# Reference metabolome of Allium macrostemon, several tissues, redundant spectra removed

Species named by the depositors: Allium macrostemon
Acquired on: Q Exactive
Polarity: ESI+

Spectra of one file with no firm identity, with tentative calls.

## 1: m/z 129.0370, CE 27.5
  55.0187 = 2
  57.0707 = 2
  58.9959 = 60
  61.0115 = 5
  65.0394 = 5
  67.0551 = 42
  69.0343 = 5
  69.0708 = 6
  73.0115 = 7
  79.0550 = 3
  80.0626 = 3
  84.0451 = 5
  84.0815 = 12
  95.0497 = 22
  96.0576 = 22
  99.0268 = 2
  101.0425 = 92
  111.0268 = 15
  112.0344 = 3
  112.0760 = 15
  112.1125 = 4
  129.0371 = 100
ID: Precursor loses H2O to 111.0268, CO to 101.0425, H2S to 95.0497. By mass alone: 95.0497 C6H7O+.

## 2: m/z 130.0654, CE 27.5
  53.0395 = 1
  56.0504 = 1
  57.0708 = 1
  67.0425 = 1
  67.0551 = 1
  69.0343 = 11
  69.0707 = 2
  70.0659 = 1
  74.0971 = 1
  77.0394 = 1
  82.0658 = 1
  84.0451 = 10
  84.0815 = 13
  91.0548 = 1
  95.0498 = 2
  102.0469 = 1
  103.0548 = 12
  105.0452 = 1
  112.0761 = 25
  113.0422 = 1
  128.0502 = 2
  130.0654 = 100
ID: Precursor loses HCN to 103.0548. Best ion formula, uncertain: C9H8N+. The call may need more than this one scan.

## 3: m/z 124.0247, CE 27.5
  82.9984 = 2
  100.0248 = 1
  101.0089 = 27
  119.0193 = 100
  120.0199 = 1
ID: Likely magnesium adduct ion: MgC4H6NO2+.

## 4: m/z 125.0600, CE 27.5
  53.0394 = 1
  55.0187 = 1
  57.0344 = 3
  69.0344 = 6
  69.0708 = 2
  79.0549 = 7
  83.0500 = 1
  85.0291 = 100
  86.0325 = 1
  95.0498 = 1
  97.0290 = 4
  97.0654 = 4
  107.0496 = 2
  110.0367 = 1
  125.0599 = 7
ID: Best ion formula, uncertain: C7H9O2+.
Ranked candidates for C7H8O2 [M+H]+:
2-prop-1-enoxyfuran, CC=COc1ccco1 0.25
prop-2-enyl buta-2,3-dienoate, C=C=CC(=O)OCC=C 0.06
other 0.69

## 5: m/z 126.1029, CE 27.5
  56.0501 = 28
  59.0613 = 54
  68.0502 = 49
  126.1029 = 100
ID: Ion C6H12N3+, likely [M+H]+ of C6H11N3; structure open.
Ranked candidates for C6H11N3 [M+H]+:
1-Methylhistamine, Cn1cnc(CCN)c1 0.40
other 0.60

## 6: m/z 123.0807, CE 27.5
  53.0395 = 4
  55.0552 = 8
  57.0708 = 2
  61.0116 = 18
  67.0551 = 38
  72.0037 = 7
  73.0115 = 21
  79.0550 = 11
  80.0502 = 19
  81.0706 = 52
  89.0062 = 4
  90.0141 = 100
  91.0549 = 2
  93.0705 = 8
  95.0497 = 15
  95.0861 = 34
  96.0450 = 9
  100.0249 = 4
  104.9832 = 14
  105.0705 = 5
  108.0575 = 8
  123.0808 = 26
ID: Precursor loses CO to 95.0861, C2H4 to 95.0497, C2H2O to 81.0706. Ion C8H11O+, likely [M+H]+ of C8H10O; structure open.

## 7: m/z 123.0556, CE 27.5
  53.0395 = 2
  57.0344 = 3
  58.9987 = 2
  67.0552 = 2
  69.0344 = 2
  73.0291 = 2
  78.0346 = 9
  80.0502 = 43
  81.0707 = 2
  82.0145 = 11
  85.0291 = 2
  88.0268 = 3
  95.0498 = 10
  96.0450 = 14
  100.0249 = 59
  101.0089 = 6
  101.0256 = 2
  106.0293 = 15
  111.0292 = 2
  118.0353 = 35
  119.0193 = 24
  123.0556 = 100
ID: Precursor loses NH3 to 106.0293, HCN to 96.0450, HNCO to 80.0502, CH3NO to 78.0346. Likely Nicotinamide, NC(=O)c1cccnc1 (C6H6N2O, [M+H]+).

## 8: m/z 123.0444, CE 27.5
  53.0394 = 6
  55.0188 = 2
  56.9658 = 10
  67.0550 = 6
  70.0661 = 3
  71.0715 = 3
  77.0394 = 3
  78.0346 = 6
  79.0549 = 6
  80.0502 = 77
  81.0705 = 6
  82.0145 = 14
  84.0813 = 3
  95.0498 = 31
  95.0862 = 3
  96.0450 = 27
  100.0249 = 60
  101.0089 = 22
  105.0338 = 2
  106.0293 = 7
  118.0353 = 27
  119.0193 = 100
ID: Precursor loses CO to 95.0498. Ion C7H7O2+, likely [M+H]+ of C7H6O2; structure open. Some main peaks are unassigned, so the spectrum may be mixed.

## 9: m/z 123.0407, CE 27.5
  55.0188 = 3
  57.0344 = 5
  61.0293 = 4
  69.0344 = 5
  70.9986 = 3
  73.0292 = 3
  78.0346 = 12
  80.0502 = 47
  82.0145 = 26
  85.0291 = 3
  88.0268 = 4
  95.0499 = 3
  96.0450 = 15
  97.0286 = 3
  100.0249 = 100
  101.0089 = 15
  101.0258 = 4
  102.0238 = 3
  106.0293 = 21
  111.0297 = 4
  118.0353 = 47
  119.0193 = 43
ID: Likely magnesium adduct ion: MgC4H7N2O+.

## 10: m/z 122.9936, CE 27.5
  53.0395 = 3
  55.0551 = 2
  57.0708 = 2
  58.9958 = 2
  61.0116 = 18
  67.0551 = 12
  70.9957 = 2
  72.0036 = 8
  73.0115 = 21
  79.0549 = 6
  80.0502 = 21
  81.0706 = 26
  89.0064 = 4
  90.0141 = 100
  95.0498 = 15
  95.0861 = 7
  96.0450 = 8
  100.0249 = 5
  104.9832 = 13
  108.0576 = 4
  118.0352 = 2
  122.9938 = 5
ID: Precursor loses H2O to 104.9832.

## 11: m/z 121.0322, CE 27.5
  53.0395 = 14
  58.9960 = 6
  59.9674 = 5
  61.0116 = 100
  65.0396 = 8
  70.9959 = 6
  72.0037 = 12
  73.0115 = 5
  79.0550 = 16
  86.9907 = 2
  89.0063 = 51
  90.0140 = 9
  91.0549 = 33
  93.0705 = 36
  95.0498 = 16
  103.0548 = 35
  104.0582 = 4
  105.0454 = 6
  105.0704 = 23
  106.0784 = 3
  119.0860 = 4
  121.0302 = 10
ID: Precursor loses CH4O to 89.0063, C2H4O2 to 61.0116.

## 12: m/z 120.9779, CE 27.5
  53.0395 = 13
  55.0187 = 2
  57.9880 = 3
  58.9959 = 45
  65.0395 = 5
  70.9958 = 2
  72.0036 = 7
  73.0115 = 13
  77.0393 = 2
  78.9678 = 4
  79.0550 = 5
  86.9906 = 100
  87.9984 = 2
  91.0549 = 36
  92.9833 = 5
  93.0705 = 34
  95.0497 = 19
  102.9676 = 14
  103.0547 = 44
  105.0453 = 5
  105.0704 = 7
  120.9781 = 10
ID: Precursor loses H2O to 102.9676, H2S to 86.9906.

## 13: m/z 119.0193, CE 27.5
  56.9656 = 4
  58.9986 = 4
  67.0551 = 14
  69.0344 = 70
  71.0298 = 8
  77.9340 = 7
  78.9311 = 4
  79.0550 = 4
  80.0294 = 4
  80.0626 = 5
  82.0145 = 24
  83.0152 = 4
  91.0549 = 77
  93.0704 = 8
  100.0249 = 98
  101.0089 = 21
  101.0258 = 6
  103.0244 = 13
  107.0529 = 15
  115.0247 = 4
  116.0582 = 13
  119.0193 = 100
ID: Precursor loses H2O to 101.0089.

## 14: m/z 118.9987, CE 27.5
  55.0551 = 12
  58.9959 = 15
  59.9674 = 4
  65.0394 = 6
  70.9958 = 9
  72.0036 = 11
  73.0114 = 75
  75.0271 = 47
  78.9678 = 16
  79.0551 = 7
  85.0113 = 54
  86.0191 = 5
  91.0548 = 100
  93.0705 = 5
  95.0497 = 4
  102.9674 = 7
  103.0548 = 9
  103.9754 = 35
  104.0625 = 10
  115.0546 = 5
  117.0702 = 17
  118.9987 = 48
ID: Precursor loses H2S to 85.0113.

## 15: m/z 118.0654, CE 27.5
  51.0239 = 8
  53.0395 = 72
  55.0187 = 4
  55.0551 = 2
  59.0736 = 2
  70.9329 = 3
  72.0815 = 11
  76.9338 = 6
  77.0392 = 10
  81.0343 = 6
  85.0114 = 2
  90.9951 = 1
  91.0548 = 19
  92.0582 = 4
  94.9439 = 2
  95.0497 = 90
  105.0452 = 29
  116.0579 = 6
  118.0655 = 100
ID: Precursor loses HCN to 91.0548. Best ion formula, uncertain: C8H8N+. The call may need more than this one scan.
